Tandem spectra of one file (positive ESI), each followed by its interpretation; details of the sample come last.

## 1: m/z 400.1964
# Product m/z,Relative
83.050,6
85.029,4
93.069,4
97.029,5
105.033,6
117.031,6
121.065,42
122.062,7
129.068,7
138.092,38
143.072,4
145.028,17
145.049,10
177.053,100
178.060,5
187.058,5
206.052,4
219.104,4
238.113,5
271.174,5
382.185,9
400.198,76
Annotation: Fragments with one fitting formula: 145.049 C6H9O4+, 138.092 C8H12NO+, 121.065 C8H9O+, 97.029 C5H5O2+. It comes off at 1.4 min.

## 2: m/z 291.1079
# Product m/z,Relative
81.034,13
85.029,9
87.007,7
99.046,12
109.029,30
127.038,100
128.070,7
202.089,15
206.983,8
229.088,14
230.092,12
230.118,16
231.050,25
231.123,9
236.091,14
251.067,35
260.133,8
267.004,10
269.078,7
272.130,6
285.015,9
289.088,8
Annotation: Fragments with one fitting formula: 109.029 C6H5O2+, 85.029 C4H5O2+, 81.034 C5H5O+. It comes off at 1.4 min.

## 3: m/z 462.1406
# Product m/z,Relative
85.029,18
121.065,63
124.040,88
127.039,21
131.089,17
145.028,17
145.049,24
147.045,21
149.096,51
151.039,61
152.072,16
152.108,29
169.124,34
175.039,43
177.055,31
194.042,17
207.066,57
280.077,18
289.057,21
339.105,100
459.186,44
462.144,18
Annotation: Fragments with one fitting formula: 149.096 C10H13O+, 127.039 C6H7O3+, 121.065 C8H9O+, 85.029 C4H5O2+. It comes off at 1.8 min.

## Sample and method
Organism or sample type: Citrus sinensis
Mass spectrometer: maXis 4G
Preparation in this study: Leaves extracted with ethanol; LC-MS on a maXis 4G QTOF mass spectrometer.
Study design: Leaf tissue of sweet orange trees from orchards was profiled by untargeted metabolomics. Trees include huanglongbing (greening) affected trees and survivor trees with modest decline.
Material: leaf
Method: maXis 4G LC-MS
Extract: ethanol
Dataset: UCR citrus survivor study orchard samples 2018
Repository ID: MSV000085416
